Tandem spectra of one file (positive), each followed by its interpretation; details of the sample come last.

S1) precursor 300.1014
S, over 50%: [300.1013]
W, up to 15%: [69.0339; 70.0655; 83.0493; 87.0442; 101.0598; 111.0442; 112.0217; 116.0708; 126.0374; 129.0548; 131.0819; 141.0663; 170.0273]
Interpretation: Ion C12H18N3O4S+, likely [M+H]+ of C12H17N3O4S; structure open. tR 26 s.
Annotated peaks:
300.1013 C12H18N3O4S+ (precursor)
170.0273 C7H8NO2S+
141.0663 C6H9N2O2+
131.0819 C5H11N2O2+
129.0548 C6H9O3+
126.0374 C6H8NS+
116.0708 C5H10NO2+
112.0217 C5H6NS+
111.0442 C6H7O2+
101.0598 C5H9O2+
87.0442 C4H7O2+
83.0493 C5H7O+
70.0655 C4H8N+
69.0339 C4H5O+

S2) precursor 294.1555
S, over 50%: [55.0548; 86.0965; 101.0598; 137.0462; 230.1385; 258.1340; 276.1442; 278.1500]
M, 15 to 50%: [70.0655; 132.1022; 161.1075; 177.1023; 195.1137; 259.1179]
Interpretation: Best ion formula, uncertain: C12H24NO7+. A better scan would help confirm this. tR 50 s.
Annotated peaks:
276.1442 C12H22NO6+ loss of H2O
259.1179 C12H19O6+ loss of H2O + NH3
258.1340 C12H20NO5+ loss of 2 H2O
230.1385 C11H20NO4+ loss of CH2O2 + H2O
132.1022 C6H14NO2+
101.0598 C5H9O2+
86.0965 C5H12N+
70.0655 C4H8N+
55.0548 C4H7+

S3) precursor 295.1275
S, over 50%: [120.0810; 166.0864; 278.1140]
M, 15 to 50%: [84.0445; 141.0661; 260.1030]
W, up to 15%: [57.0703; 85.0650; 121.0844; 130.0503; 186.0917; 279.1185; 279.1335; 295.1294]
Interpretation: [M+H]+ of C14H18N2O5; a weak lead is Glutamylphenylalanine, NC(CCC(=O)NC(Cc1ccccc1)C(=O)O)C(=O)O or something close to it. tR 109 s.
Annotated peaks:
295.1294 C14H19N2O5+ (precursor)
186.0917 C12H12NO+
166.0864 C9H12NO2+
141.0661 C6H9N2O2+
130.0503 C5H8NO3+
120.0810 C8H10N+
85.0650 C5H9O+
84.0445 C4H6NO+
57.0703 C4H9+
Structure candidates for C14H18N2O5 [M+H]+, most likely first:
Glutamylphenylalanine, NC(CCC(=O)NC(Cc1ccccc1)C(=O)O)C(=O)O: 18%
other: 82%

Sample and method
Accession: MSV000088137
